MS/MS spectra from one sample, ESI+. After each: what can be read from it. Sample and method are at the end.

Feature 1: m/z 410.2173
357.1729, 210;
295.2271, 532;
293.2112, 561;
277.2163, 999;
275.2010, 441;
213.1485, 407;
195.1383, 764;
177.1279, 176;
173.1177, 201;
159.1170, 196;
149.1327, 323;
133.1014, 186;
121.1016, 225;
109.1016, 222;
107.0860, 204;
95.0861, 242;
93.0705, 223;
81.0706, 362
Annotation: Tentative formulas, best first: C21H32NO7+, score 0.83. Under C21H32NO7+: peaks explained: 295.2271 C18H31O3+, 293.2112 C18H29O3+, 277.2163 C18H29O2+, 275.2010 C18H27O2+, 213.1485 C12H21O3+, 195.1383 C12H19O2+, 177.1279 C12H17O+, 173.1177 C9H17O3+, 159.1170 C12H15+, 149.1327 C11H17+, 133.1014 C10H13+, 121.1016 C9H13+, 109.1016 C8H13+, 107.0860 C8H11+, 95.0861 C7H11+, 93.0705 C7H9+, 81.0706 C6H9+. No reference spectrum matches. Observed at 5.9 min.

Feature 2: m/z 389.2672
371.2577, 549 <C24H35O3+ (loss of H2O)>;
371.1869, 306;
353.2472, 999 <C24H33O2+ (loss of 2 H2O)>;
335.2379, 366 <C24H31O+ (loss of 3 H2O)>;
311.1624, 330;
211.1483, 179 <C16H19+ (loss of C8H18O4)>;
173.1326, 156 <C13H17+>;
159.1170, 230 <C12H15+>;
157.1014, 168 <C12H13+>;
147.1172, 188 <C11H15+>;
145.1013, 179 <C11H13+>;
133.1016, 179 <C10H13+>;
121.1016, 163 <C9H13+>;
119.0859, 164 <C9H11+>;
107.0861, 197 <C8H11+>;
95.0862, 215 <C7H11+>;
93.0705, 163 <C7H9+>;
81.0706, 187 <C6H9+>
Annotation: [M+H-2H2O]+ of C24H40O6; probably CC(CCC(=O)O)C1CCC2C3C(O)C(O)C4CC(O)CCC4(C)C3CC(O)C12C or a near isomer. Observed at 5.6 min.
Possible structures (probability): 3beta,7alpha,12alpha-Trihydroxychol-5-en-24-oic Acid, CC(CCC(=O)O)C1CCC2C3C(O)C=C4CC(O)CCC4(C)C3CC(O)C12C as [M+H-H2O]+: 0.11; CC(CCC(=O)O)C1CCC2C3C(O)C(O)C4CC(O)CCC4(C)C3CC(O)C12C as [M+H-2H2O]+: 0.05; CC(CCC(=O)O)C1CCC2C3C(=O)C(O)C4CC(O)CCC4(C)C3CCC12C as [M+H-H2O]+: 0.04; not listed: 0.80

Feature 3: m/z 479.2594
461.2987, 39;
402.2166, 19;
281.1841, 19;
251.1256, 999 <C12H20NaO4+>;
167.0931, 261;
159.1161, 16;
145.0999, 19;
139.0963, 20;
125.0951, 20;
122.0699, 48;
121.0998, 20;
116.0692, 24;
109.0998, 21;
107.0847, 18;
95.0844, 23;
93.0693, 17;
84.0800, 18;
81.0689, 25
Annotation: A weak lead: FA 12:2;O2, C12H20O4, [2M+Na]+. Another ion of the same compound would help confirm this. Observed at 5.8 min.

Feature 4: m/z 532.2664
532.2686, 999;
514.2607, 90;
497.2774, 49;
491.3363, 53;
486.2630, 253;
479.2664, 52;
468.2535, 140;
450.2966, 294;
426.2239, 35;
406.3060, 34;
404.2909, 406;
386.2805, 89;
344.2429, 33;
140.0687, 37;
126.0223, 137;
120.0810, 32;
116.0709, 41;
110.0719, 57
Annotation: Losses from the precursor: CH2O2 to 486.2630. Small ions: 120.0810 C8H10N+, 116.0709 C5H10NO2+. No confident formula. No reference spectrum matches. Observed at 5.6 min.

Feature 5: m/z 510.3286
295.2269, 262;
277.2164, 999 <C18H29O2+>;
213.1479, 177;
195.1382, 350 <C12H19O2+>;
189.1124, 348 <C9H17O4+>;
173.1176, 350 <C9H17O3+>;
161.1325, 177 <C12H17+>;
155.1069, 163 <C9H15O2+>;
151.1120, 229 <C10H15O+>;
149.1328, 163 <C11H17+>;
127.0393, 157 <C6H7O3+>;
125.0965, 234 <C8H13O+>;
109.1016, 182 <C8H13+>;
107.0860, 151 <C8H11+>;
99.0810, 197 <C6H11O+>;
97.1017, 195 <C7H13+>;
93.0704, 155 <C7H9+>;
81.0706, 241 <C6H9+>
Annotation: C24H48NO10+; most likely C24H44O10 as [M+NH4]+. No structure assigned. Observed at 5.9 min.

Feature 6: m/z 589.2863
561.2934, 202 <C28H41N4O8+ (loss of CO)>;
424.2084, 189 <C20H30N3O7+ (loss of C9H11NO2)>;
396.2132, 999 <C19H30N3O6+ (loss of C10H11NO3)>;
378.2022, 144 <C19H28N3O5+>;
368.2191, 203 <C18H30N3O5+>;
352.1865, 150 <C17H26N3O5+>;
350.2080, 139 <C18H28N3O4+>;
310.1396, 162 <C14H20N3O5+>;
283.1290, 442 <C13H19N2O5+>;
267.0976, 453 <C12H15N2O5+>;
255.1338, 245 <C12H19N2O4+>;
249.1598, 437 <C14H21N2O2+>;
239.1012, 671;
239.0648, 298;
211.1080, 311 <C10H15N2O3+>;
205.1335, 163 <C12H17N2O+>;
182.0812, 141 <C9H12NO3+>;
120.0794, 153
Annotation: Best ion formula, uncertain: C29H41N4O9+. Observed at 5.7 min.

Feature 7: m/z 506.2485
341.1711, 127 <C16H25N2O6+ (loss of C9H11NO2)>;
313.1760, 999 <C15H25N2O5+ (loss of C10H11NO3)>;
295.1655, 173 <C15H23N2O4+>;
269.1497, 110 <C13H21N2O4+>;
267.1704, 40;
251.1391, 40;
228.0868, 173 <C10H14NO5+>;
227.1028, 451 <C10H15N2O4+>;
210.0762, 42 <C10H12NO4+>;
200.0919, 436 <C9H14NO4+>;
199.1082, 34;
184.0966, 36;
184.0607, 84 <C8H10NO4+>;
183.0767, 46 <C8H11N2O3+>;
182.0814, 179 <C9H12NO3+>;
154.0865, 87 <C8H12NO2+>;
148.0040, 34;
86.0971, 56 <C5H12N+>
Annotation: Best ion formula, uncertain: C25H36N3O8+. Another ion of the same compound would help confirm this. Observed at 5.6 min.

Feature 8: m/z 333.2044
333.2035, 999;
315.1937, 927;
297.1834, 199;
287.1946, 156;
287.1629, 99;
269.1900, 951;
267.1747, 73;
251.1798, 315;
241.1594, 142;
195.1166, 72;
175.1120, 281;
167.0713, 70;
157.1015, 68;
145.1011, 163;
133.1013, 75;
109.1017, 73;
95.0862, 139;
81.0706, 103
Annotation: Losses from the precursor: H2O to 315.1937, 2 H2O to 297.1834, C2H6O to 287.1629, CH2O2 + H2O to 269.1900. Small ions: 167.0713 C9H11O3+, 157.1015 C12H13+, 145.1011 C11H13+, 133.1013 C10H13+, 109.1017 C8H13+, 95.0862 C7H11+, 81.0706 C6H9+. No confident formula. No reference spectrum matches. Observed at 5.7 min.

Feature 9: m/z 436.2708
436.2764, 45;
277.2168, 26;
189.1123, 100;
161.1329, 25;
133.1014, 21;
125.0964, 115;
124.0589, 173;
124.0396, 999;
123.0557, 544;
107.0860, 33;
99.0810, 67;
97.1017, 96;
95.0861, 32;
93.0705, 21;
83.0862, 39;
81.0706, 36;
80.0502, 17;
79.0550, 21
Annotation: Small ions: 125.0964 C8H13O+, 124.0396 C6H6NO2+, 123.0557 C6H7N2O+, 99.0810 C6H11O+, 97.1017 C7H13+. No confident formula. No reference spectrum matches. Observed at 5.7 min.

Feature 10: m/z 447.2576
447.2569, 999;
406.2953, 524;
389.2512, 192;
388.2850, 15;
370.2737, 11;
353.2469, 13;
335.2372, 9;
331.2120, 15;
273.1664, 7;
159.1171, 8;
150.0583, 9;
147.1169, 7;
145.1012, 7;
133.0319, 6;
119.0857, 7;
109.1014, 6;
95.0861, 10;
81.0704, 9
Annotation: Best ion formula, uncertain: C20H40NaO9+. Another ion of the same compound would help confirm this. Observed at 5.7 min.

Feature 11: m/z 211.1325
175.1119, 248 <C12H15O+ (loss of 2 H2O)>;
165.1275, 222 <C11H17O+ (loss of CH2O2)>;
157.1013, 305 <C12H13+ (loss of 3 H2O)>;
147.1169, 999 <C11H15+ (loss of CH2O2 + H2O)>;
133.1013, 125 <C10H13+ (loss of C2H6O3)>;
129.0701, 92 <C10H9+ (loss of C2H10O3)>;
123.1171, 292 <C9H15+ (loss of C3H4O3)>;
121.1015, 218 <C9H13+ (loss of C3H6O3)>;
119.0859, 371 <C9H11+ (loss of C3H8O3)>;
109.0652, 98 <C7H9O+ (loss of C5H10O2)>;
107.0860, 123 <C8H11+ (loss of C4H8O3)>;
105.0703, 350 <C8H9+ (loss of C4H10O3)>;
97.0653, 120 <C6H9O+ (loss of C6H10O2)>;
95.0861, 95 <C7H11+ (loss of C5H8O3)>;
93.0704, 108 <C7H9+ (loss of C5H10O3)>;
91.0548, 289 <C7H7+ (loss of C5H12O3)>;
81.0705, 496 <C6H9+ (loss of C6H10O3)>;
79.0549, 115 <C6H7+ (loss of C6H12O3)>
Annotation: A weak lead: FA 12:2;O2, C12H20O4, [M+H-H2O]+. Observed at 5.8 min.

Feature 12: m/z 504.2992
277.2162, 128 <C18H29O2+>;
192.0691, 438 <C7H14NO3S+>;
189.1123, 75 <C9H17O4+>;
174.0585, 289 <C7H12NO2S+>;
150.0584, 423 <C5H12NO2S+>;
146.0636, 520 <C6H12NOS+>;
144.0657, 999 <C6H10NO3+>;
133.0322, 107 <C5H9O2S+>;
125.0963, 77 <C8H13O+>;
121.1013, 41 <C9H13+>;
114.0554, 122 <C5H8NO2+>;
107.0860, 45 <C8H11+>;
104.0534, 512 <C4H10NS+>;
99.0809, 39;
98.0606, 343 <C5H8NO+>;
97.1018, 45 <C7H13+>;
95.0862, 43 <C7H11+>;
81.0706, 47 <C6H9+>
Annotation: C25H46NO7S+; most likely C25H45NO7S as [M+H]+. No structure assigned. Observed at 5.6 min.

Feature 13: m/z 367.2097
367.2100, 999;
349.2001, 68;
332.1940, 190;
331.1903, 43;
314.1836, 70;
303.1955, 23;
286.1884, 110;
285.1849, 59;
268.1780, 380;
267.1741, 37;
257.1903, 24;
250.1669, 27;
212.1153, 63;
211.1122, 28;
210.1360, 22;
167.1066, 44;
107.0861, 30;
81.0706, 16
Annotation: Losses from the precursor: H2O to 349.2001, 2 H2O to 331.1903. Small ions: 107.0861 C8H11+. No confident formula. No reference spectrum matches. Observed at 5.7 min.

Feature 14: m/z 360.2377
342.2271, 765 <C18H32NO5+ (loss of H2O)>;
324.2171, 999 <C18H30NO4+ (loss of 2 H2O)>;
307.1905, 54 <C18H27O4+ (loss of 2 H2O + NH3)>;
289.1801, 72 <C18H25O3+ (loss of H9NO3)>;
282.2064, 257 <C16H28NO3+ (loss of C2H6O3)>;
264.1958, 64 <C16H26NO2+ (loss of C2H8O4)>;
262.1651, 193 <C12H24NO5+ (loss of C6H10O)>;
244.1548, 82 <C12H22NO4+ (loss of C6H12O2)>;
227.1278, 101 <C12H19O4+ (loss of C6H15NO2)>;
226.1440, 357 <C12H20NO3+ (loss of C6H14O3)>;
208.1333, 72;
191.1071, 94 <C12H15O2+ (loss of C6H19NO4)>;
184.1334, 566 <C10H18NO2+ (loss of C8H16O4)>;
182.1542, 149 <C11H20NO+ (loss of C7H14O5)>;
163.1118, 79 <C11H15O+ (loss of C7H19NO5)>;
116.1095, 371;
95.0880, 55;
88.0418, 58
Annotation: C18H34NO6+; most likely C18H33NO6 as [M+H]+. No structure assigned. This scan alone may not settle the call. Observed at 5.8 min.

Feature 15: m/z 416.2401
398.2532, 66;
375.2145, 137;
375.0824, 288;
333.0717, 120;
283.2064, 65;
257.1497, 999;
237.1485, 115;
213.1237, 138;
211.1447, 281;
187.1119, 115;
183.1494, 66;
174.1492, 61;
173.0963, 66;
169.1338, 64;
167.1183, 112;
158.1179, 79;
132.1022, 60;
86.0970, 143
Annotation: Best ion formula, uncertain: C22H35NNaO5+. Another ion of the same compound would help confirm this. Observed at 5.6 min.

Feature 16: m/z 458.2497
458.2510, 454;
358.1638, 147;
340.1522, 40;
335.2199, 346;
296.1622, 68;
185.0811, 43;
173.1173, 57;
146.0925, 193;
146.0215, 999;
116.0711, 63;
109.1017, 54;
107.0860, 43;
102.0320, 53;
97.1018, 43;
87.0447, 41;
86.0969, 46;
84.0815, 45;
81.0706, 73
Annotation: Small ions: 146.0925 C5H12N3O2+, 116.0711 C5H10NO2+, 109.1017 C8H13+, 81.0706 C6H9+. No confident formula. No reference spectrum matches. Observed at 5.7 min.

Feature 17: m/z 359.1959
341.2481, 54;
341.1842, 77;
273.1600, 999 <C16H21N2O2+ (loss of C4H6O2)>;
228.1383, 53 <C15H18NO+ (loss of C5H9NO3)>;
210.1280, 463 <C15H16N+ (loss of C5H11NO4)>;
147.1163, 39;
144.0810, 140 <C10H10N+>;
137.0597, 44 <C8H9O2+>;
135.1169, 45 <C10H15+>;
130.0866, 89 <C6H12NO2+>;
121.1017, 54 <C9H13+>;
109.1016, 69 <C8H13+>;
107.0860, 72 <C8H11+>;
105.0704, 43 <C8H9+>;
95.0862, 83 <C7H11+>;
93.0704, 54 <C7H9+>;
84.0815, 240 <C5H10N+>;
81.0705, 85 <C6H9+>
Annotation: Best ion formula, uncertain: C20H27N2O4+. This scan alone may not settle the call. Observed at 5.6 min.

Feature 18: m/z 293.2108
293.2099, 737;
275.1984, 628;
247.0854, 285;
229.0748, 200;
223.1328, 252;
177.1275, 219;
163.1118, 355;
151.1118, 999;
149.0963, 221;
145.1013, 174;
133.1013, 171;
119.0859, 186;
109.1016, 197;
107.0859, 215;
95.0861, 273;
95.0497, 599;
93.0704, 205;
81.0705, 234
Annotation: Small ions: 149.0963 C10H13O+, 145.1013 C11H13+, 133.1013 C10H13+, 119.0859 C9H11+, 109.1016 C8H13+, 107.0859 C8H11+, 95.0861 C7H11+, 95.0497 C6H7O+, 93.0704 C7H9+, 81.0705 C6H9+. No confident formula. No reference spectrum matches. Observed at 5.6 min.

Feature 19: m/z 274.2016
239.1644, 141 <C14H23O3+ (loss of H2O + NH3)>;
230.1556, 133;
229.1438, 999 <C12H21O4+ (loss of C2H7N)>;
228.1051, 247;
221.1543, 154 <C14H21O2+ (loss of 2 H2O + NH3)>;
175.1478, 296 <C13H19+ (loss of CH9NO4)>;
153.0917, 238;
147.1161, 277;
135.0812, 305 <C9H11O+ (loss of C5H17NO3)>;
132.0116, 284;
122.0276, 169;
109.1018, 135 <C8H13+ (loss of C6H15NO4)>;
107.0859, 318 <C8H11+ (loss of C6H17NO4)>;
105.0703, 357 <C8H9+ (loss of C6H19NO4)>;
99.0448, 144 <C5H7O2+ (loss of C9H21NO2)>;
95.0862, 152 <C7H11+ (loss of C7H17NO4)>;
93.0705, 163 <C7H9+ (loss of C7H19NO4)>;
81.0707, 232 <C6H9+ (loss of C8H19NO4)>
Annotation: Best ion formula, uncertain: C14H28NO4+. This scan alone may not settle the call. Observed at 5.8 min.

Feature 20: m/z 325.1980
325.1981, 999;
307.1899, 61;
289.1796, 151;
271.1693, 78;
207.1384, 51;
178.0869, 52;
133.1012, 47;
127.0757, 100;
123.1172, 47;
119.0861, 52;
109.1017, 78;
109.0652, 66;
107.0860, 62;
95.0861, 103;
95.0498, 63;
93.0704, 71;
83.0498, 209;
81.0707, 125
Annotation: Small ions: 133.1012 C10H13+, 127.0757 C7H11O2+, 123.1172 C9H15+, 119.0861 C9H11+, 109.1017 C8H13+, 109.0652 C7H9O+, 107.0860 C8H11+, 95.0861 C7H11+, 95.0498 C6H7O+, 93.0704 C7H9+, 83.0498 C5H7O+, 81.0707 C6H9+. No confident formula. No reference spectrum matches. Observed at 5.6 min.

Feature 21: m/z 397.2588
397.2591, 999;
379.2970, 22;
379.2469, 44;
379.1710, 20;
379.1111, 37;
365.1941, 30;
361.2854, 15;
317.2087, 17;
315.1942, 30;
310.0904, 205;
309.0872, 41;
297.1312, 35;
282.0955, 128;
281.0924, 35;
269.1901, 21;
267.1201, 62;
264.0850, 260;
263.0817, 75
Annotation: Best ion formula, uncertain: C22H37O6+. This spectrum alone may not be enough to confirm it. Observed at 5.6 min.

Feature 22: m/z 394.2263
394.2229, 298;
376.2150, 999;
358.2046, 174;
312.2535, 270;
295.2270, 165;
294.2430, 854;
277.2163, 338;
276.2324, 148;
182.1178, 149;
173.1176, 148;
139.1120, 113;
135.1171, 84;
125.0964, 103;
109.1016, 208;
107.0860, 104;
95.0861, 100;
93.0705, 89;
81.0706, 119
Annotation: Losses from the precursor: 2 H2O to 358.2046. Tentative formulas, best first: C18H36NO6S+, score 0.52; C21H33ClN3O2+, score 0.15. Top candidate: [M+H]+ of C18H35NO6S. Under C18H36NO6S+: assigned ions: 376.2150 C18H34NO5S+, 358.2046 C18H32NO4S+, 312.2535 C18H34NO3+, 295.2270 C18H31O3+, 294.2430 C18H32NO2+, 182.1178 C10H16NO2+, 173.1176 C9H17O3+, 139.1120 C9H15O+, 135.1171 C10H15+, 125.0964 C8H13O+, 109.1016 C8H13+, 107.0860 C8H11+, 95.0861 C7H11+, 93.0705 C7H9+, 81.0706 C6H9+. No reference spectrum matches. Observed at 5.8 min.

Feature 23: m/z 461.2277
461.2248, 458 <precursor>;
425.2081, 162 <C24H29N2O5+ (loss of 2 H2O)>;
415.2229, 229 <C23H31N2O5+ (loss of CH2O2)>;
401.2074, 649 <C22H29N2O5+ (loss of C2H4O2)>;
383.1968, 999 <C22H27N2O4+ (loss of C2H6O3)>;
371.1967, 179 <C21H27N2O4+ (loss of C3H6O3)>;
359.1967, 171 <C20H27N2O4+ (loss of C4H6O3)>;
337.1911, 400 <C21H25N2O2+ (loss of C3H8O5)>;
270.1126, 193 <C16H16NO3+ (loss of C8H17NO4)>;
266.1179, 156 <C17H16NO2+ (loss of C7H17NO5)>;
242.1177, 310 <C15H16NO2+>;
226.1225, 142 <C15H16NO+>;
224.1072, 586 <C15H14NO+>;
212.1074, 148 <C14H14NO+>;
208.0759, 230 <C14H10NO+>;
198.0916, 181 <C13H12NO+>;
196.1122, 359 <C14H14N+>;
182.0967, 338 <C13H12N+>
Annotation: C24H33N2O7+; most likely C24H32N2O7 as [M+H]+. No structure assigned. Observed at 5.6 min.

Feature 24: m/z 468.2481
468.2498, 999 <precursor>;
450.2389, 35 <C26H32N3O4+ (loss of H2O)>;
422.2445, 276 <C25H32N3O3+ (loss of CH2O2)>;
405.2193, 16;
377.2234, 25 <C24H29N2O2+ (loss of C2H5NO3)>;
376.2388, 34 <C24H30N3O+ (loss of C2H4O4)>;
340.1926, 26 <C21H26NO3+ (loss of C5H8N2O2)>;
285.1851, 216 <C19H25O2+ (loss of C7H9N3O3)>;
239.1798, 31 <C18H23+>;
208.1337, 9;
157.1015, 11;
156.0770, 545 <C6H10N3O2+>;
133.1015, 49 <C10H13+>;
131.0858, 62 <C10H11+>;
110.0718, 586 <C5H8N3+>;
95.0610, 19;
93.0453, 19;
83.0610, 23 <C4H7N2+>
Annotation: C26H34N3O5+; most likely C26H33N3O5 as [M+H]+. No structure assigned. Observed at 5.7 min.

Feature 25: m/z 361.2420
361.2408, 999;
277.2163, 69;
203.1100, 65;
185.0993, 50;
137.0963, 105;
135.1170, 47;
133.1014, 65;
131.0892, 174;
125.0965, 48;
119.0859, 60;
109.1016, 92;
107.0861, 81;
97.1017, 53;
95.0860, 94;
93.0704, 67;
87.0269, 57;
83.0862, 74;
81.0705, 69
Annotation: Small ions: 135.1170 C10H15+, 133.1014 C10H13+, 125.0965 C8H13O+, 119.0859 C9H11+, 109.1016 C8H13+, 107.0861 C8H11+, 97.1017 C7H13+, 95.0860 C7H11+, 93.0704 C7H9+, 83.0862 C6H11+, 81.0705 C6H9+. No confident formula. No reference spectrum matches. Observed at 5.7 min.

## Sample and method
Sample origin: Mus musculus
MS platform: Q Exactive
Preparation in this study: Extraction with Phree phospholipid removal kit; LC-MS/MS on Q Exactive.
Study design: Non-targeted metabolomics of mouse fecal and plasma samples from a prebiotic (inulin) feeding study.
This injection: extract: Phree phospholipid removal kit; treatment: inulin prebiotic; material: feces
Project: Plasma and Fecal Samples
Accession: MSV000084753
